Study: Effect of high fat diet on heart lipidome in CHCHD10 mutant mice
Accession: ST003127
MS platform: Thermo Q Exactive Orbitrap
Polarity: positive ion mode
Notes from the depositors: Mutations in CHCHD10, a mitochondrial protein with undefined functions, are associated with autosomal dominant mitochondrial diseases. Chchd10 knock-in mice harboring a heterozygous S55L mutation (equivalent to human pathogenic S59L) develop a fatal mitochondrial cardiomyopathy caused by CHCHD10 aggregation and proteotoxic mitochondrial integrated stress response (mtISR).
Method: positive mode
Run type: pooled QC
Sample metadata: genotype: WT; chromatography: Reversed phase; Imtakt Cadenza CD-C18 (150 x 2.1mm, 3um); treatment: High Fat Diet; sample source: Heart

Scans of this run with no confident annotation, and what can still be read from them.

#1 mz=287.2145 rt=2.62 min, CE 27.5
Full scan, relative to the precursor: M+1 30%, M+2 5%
large [20-100%]: [210.185 [C13H24NO+ (loss of C2H7NS)] 270.188 [C15H28NOS+ (loss of NH3)] 287.214 [C15H31N2OS+ precursor]]
medium [5-20%]: [113.060 132.076 227.210]
small [0-5%]: [69.070 85.028 111.117 142.031 170.027 199.989 225.131 245.173]
Interpretation: Tentative composition C15H31N2OS+. (p = 0.58)

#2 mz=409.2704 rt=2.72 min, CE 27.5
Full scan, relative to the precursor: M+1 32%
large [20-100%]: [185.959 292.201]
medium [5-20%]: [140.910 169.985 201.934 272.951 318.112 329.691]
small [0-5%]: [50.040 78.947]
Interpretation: Composition C22H42KO4+; not identified further. Another ion of the same compound would help confirm this.

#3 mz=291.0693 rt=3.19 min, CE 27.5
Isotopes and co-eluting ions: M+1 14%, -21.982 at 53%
large [20-100%]: [159.027 [C5H4N4NaO+]]
medium [5-20%]: [57.034 [C3H5O+] 291.069 [C10H12N4NaO5+ precursor]]
small [0-5%]: [57.070 58.066 70.065 89.060 99.080 115.074 116.071 183.896 199.059 227.053 242.248]
Interpretation: Likely Inosine, O=c1nc[nH]c2c1ncn2C1OC(CO)C(O)C1O (C10H12N4O5, [M+Na]+). Likely class: Purine nucleosides. (p = 0.72).
Structure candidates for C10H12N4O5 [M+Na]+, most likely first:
  72% Inosine, O=c1nc[nH]c2c1ncn2C1OC(CO)C(O)C1O
  4% Allopurinol riboside, OCC1OC(n2ncc3c(O)ncnc32)C(O)C1O
  24% none of these

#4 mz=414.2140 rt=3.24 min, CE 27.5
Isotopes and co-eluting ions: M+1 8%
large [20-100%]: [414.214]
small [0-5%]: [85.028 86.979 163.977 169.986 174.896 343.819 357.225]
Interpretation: Tentative composition C21H33KN3O3+. Another ion of the same compound would help confirm this.

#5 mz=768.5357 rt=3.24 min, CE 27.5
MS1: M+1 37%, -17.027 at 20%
large [20-100%]: [376.259 [C21H34N3O3+]]
small [0-5%]: [377.263 394.270]
Interpretation: Tentatively CC(C)(C)C(=O)Nc1cc(NC(=O)C(C)(C)C)cc(NC(=O)C(C)(C)C)c1 (C21H33N3O3, [2M+NH4]+). Another ion of the same compound would help confirm this. (p = 0.69)

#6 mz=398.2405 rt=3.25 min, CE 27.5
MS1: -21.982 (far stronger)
large [20-100%]: [250.093 398.241 [C21H33N3NaO3+ precursor]]
medium [5-20%]: [97.028 [C5H5O2+] 102.055 [C4H8NO2+] 136.062 148.004]
small [0-5%]: [74.982 180.904 198.955 298.095 345.882 355.307]
Interpretation: Composition C21H33N3NaO3+; not identified further. Another ion of the same compound would help confirm this. (p = 0.92)

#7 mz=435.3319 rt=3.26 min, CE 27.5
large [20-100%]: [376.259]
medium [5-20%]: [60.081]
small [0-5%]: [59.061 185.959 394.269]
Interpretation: Precursor loses C3H9N to 376.259. Formula candidates: C24H43N4O3+, score 0.51. Top candidate: [M+H]+ of C24H42N4O3. Under C24H43N4O3+: fragment formulas: 376.259 C21H34N3O3+, 60.081 C3H10N+. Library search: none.

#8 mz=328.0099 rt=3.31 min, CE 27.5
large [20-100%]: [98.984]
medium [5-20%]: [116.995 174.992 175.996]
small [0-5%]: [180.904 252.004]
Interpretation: Tentative composition C9H19Cl3O4P+. What was isolated is the M+1 isotope of that ion. (p = 0.56)

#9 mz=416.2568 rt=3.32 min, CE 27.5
large [20-100%]: [120.081 [C8H10N+] 358.216 [C25H28NO+ (loss of C3H6O)] 416.258 [C28H34NO2+ precursor]]
medium [5-20%]: [88.112 [C5H14N+] 119.085 [C9H11+] 134.096 [C9H12N+] 146.096 [C10H12N+] 158.096 [C11H12N+] 161.095 [C11H13O+] 172.112 [C12H14N+] 250.156 266.155 [C18H20NO+] 269.152 [C18H21O2+] 398.244]
Interpretation: Ion C28H34NO2+, likely [M+H]+ of C28H33NO2; structure open. Likely class: Steroids and steroid derivatives. (p = 0.82).
Structure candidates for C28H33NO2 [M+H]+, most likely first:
  56% Metapristone, CC#CC1(O)CCC2C3CCC4=CC(=O)CCC4=C3C(c3ccc(NC)cc3)CC21C
  44% none of these

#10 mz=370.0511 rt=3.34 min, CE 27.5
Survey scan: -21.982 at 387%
large [20-100%]: [85.028 [C4H5O2+] 98.984 119.010 [C5H4NaO2+] 120.966 158.043 [C5H5N5Na+] 250.093]
medium [5-20%]: [60.081 [C3H10N+] 69.070 [C5H9+] 86.032 129.055 136.062 [C5H6N5+] 174.993 234.996 272.076 [C10H11N5NaO3+ (loss of H3PO4)]]
Interpretation: [M+Na]+ of C10H14N5O7P; probably adenosine 5'-monophosphate, Nc1ncnc2c1ncn2C1OC(COP(=O)(O)O)C(O)C1O or a near isomer. Likely class: Purine nucleotides. (p = 0.88).
Structure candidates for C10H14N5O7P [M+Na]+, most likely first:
  32% adenosine 5'-monophosphate, Nc1ncnc2c1ncn2C1OC(COP(=O)(O)O)C(O)C1O
  3% 3'-AMP, Nc1ncnc2c1ncn2C1OC(CO)C(OP(=O)(O)O)C1O
  65% none of these

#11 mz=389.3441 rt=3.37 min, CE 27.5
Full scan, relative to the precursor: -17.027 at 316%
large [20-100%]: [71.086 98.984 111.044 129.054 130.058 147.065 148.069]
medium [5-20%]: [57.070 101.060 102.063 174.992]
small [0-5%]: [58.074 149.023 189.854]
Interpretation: Likely Di(2-ethylhexyl) adipate, CCCCC(CC)COC(=O)CCCCC(=O)OCC(CC)CCCC (C22H42O4, [M+NH4]+). Likely class: Fatty Acyls. What was isolated is the M+1 isotope of that ion. (p = 0.87)

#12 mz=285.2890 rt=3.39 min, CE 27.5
large [20-100%]: [240.232 [C15H30NO+ (loss of C2H7N)] 285.289 [C17H37N2O+ precursor]]
small [0-5%]: [57.070 57.992 85.028 163.055 197.044 243.160 267.112]
Interpretation: Tentative composition C17H37N2O+. (p = 0.90).
Structure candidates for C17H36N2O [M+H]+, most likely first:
  45% N-[3-(Dimethylamino)propyl]dodecanamide, CCCCCCCCCCCC(=O)NCCCN(C)C
  13% N-[2-(dimethylamino)ethyl]tridecanamide, CCCCCCCCCCCCC(=O)NCCN(C)C
  42% none of these

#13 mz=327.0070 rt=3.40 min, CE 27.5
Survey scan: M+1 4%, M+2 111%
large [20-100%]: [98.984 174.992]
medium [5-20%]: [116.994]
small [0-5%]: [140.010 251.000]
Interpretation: Tentative composition C9H19Cl3O4P+. Likely class: Organic phosphoric acids and derivatives. (p = 0.88).
Structure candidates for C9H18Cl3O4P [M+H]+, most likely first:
  30% Tris(1-chloro-2-propyl)phosphate, CC(CCl)OP(=O)(OC(C)CCl)OC(C)CCl
  4% Tris(2-chloropropyl) phosphate, CC(Cl)COP(=O)(OCC(C)Cl)OCC(C)Cl
  66% none of these

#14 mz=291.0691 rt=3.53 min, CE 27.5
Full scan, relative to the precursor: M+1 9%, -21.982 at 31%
large [20-100%]: [159.028 [C5H4N4NaO+]]
small [0-5%]: [70.065 71.085 89.060 112.874 116.070 151.096 164.857 291.070 [C10H12N4NaO5+ precursor]]
Interpretation: Likely Inosine, O=c1nc[nH]c2c1ncn2C1OC(CO)C(O)C1O (C10H12N4O5, [M+Na]+). Likely class: Purine nucleosides. (p = 0.73).
Structure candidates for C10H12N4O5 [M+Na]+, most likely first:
  73% Inosine, O=c1nc[nH]c2c1ncn2C1OC(CO)C(O)C1O
  4% Allopurinol riboside, OCC1OC(n2ncc3c(O)ncnc32)C(O)C1O
  23% none of these

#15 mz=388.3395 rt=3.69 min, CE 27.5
large [20-100%]: [85.028 [C4H5O2+] 145.049 [C6H9O4+]]
medium [5-20%]: [60.081 103.039 [C4H7O3+] 129.054 [C6H9O3+] 311.221]
small [0-5%]: [57.070 71.086 111.044 144.102 147.065 [C6H11O4+] 191.179 209.190 [C14H25O+] 329.231]
Interpretation: Likely Di(2-ethylhexyl) adipate, CCCCC(CC)COC(=O)CCCCC(=O)OCC(CC)CCCC (C22H42O4, [M+NH4]+). Likely class: Fatty Acyls. This scan alone may not settle the call. (p = 0.81) The spectrum may be mixed.
Structure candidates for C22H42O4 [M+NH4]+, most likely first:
  81% Di(2-ethylhexyl) adipate, CCCCC(CC)COC(=O)CCCCC(=O)OCC(CC)CCCC
  19% none of these
